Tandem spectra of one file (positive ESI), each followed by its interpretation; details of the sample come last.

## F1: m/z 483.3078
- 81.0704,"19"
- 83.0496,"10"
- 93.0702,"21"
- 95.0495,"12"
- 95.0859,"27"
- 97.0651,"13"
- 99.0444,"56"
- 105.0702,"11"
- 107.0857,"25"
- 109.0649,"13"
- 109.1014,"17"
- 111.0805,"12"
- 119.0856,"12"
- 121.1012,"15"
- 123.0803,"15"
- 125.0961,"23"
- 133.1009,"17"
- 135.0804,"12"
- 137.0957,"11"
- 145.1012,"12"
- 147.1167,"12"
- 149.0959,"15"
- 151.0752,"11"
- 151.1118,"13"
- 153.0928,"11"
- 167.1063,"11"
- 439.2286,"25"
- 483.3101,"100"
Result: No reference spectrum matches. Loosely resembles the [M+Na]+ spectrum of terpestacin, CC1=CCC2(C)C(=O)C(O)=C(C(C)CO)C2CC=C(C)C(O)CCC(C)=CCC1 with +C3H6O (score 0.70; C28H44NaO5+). Candidate ion formulas, none certain: C23H48O8P+ (score 0.46, explains 94%); C30H43O5+ (score 0.18, explains 94%). By mass alone: 151.1118 C10H15O+, 147.1167 C11H15+, 145.1012 C11H13+, 133.1009 C10H13+, 119.0856 C9H11+, 111.0805 C7H11O+, 109.1014 C8H13+, 109.0649 C7H9O+, 107.0857 C8H11+, 105.0702 C8H9+, 99.0444 C5H7O2+, 97.0651 C6H9O+, 95.0859 C7H11+, 95.0495 C6H7O+, 93.0702 C7H9+, 83.0496 C5H7O+, 81.0704 C6H9+. Retention time: 4.8 min.

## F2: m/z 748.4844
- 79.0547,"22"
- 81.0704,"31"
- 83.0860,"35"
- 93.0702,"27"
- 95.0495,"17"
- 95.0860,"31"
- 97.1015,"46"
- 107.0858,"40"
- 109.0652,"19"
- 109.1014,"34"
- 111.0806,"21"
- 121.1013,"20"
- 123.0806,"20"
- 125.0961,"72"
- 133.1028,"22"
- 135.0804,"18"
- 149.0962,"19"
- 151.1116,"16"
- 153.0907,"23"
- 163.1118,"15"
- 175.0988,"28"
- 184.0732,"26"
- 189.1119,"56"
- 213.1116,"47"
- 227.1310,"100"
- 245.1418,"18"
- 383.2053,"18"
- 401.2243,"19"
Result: Best ion formula, uncertain: C38H70NO13+. Retention time: 5.0 min.
Peak assignments: 383.2053 C20H31O7+; 245.1418 C15H19NO2+•; 227.1310 C15H17NO+•; 213.1116 C11H17O4+; 189.1119 C9H17O4+; 184.0732 C9H12O4+•; 175.0988 C11H13NO+•; 163.1118 C11H15O+; 153.0907 C9H13O2+; 151.1116 C10H15O+; 111.0806 C7H11O+; 109.1014 C8H13+; 109.0652 C7H9O+; 107.0858 C8H11+; 97.1015 C7H13+; 95.0860 C7H11+; 95.0495 C6H7O+; 93.0702 C7H9+; 83.0860 C6H11+; 81.0704 C6H9+; 79.0547 C6H7+

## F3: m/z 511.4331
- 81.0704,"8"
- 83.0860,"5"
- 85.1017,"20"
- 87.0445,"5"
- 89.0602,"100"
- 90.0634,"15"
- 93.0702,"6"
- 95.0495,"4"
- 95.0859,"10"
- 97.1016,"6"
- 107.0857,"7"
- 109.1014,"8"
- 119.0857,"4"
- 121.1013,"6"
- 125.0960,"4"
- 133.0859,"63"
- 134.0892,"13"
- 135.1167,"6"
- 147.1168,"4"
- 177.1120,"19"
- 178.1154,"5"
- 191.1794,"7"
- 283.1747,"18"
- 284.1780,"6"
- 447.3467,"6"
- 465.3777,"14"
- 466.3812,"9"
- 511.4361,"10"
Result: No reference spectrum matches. Formula: undetermined. By mass alone: 135.1167 C10H15+, 133.0859 C6H13O3+, 109.1014 C8H13+, 107.0857 C8H11+, 97.1016 C7H13+, 95.0859 C7H11+, 93.0702 C7H9+, 89.0602 C4H9O2+, 85.1017 C6H13+, 81.0704 C6H9+. Retention time: 5.6 min.

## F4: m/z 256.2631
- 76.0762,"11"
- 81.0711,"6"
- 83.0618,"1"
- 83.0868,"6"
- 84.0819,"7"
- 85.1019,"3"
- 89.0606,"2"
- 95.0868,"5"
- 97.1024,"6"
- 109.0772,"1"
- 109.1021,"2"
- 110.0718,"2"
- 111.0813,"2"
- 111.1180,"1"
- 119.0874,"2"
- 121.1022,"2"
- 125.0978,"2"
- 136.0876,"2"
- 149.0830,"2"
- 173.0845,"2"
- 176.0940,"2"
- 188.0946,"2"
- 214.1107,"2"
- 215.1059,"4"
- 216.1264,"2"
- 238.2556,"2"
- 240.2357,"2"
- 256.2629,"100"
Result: C16H34NO+; most likely C16H33NO as [M+H]+. No structure assigned. Retention time: 6.0 min.

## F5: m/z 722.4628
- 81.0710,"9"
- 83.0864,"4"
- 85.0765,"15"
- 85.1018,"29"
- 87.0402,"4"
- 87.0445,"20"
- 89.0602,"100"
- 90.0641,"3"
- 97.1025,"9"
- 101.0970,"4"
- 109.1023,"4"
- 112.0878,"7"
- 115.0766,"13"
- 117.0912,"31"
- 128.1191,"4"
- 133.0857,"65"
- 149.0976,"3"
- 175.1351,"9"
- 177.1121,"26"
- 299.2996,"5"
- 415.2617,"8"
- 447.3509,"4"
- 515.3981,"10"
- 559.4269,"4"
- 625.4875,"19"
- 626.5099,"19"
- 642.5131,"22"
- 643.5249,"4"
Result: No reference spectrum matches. Formula: undetermined. By mass alone: 133.0857 C6H13O3+, 117.0912 C6H13O2+, 89.0602 C4H9O2+, 87.0445 C4H7O2+, 85.1018 C6H13+, 85.0765 C4H9N2+. Retention time: 6.4 min.

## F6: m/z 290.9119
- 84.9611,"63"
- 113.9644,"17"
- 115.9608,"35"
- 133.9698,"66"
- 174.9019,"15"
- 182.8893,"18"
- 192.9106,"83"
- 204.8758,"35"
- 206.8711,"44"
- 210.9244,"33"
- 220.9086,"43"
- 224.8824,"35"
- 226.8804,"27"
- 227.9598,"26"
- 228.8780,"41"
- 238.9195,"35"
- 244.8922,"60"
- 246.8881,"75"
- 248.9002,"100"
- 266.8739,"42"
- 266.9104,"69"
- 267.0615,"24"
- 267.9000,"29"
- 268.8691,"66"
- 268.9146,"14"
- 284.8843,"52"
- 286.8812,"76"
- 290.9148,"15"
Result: Reads as inorganic or metal-containing ion. Retention time: 7.9 min.

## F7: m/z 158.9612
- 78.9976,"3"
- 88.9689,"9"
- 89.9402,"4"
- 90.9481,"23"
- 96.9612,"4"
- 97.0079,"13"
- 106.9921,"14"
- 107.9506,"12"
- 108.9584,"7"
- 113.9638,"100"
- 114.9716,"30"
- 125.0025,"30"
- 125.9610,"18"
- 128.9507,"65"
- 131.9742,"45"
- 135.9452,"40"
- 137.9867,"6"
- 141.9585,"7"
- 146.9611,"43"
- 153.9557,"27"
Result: Reads as inorganic or metal-containing ion. Retention time: 9.0 min.

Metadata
Source given for the study: drinking fountain
MS platform: Q Exactive
Preparation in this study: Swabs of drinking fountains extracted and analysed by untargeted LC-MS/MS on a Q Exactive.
Setting: public drinking fountain
Material: drinking fountain swab
Project: Wide MS Course Human Habitat Group 5
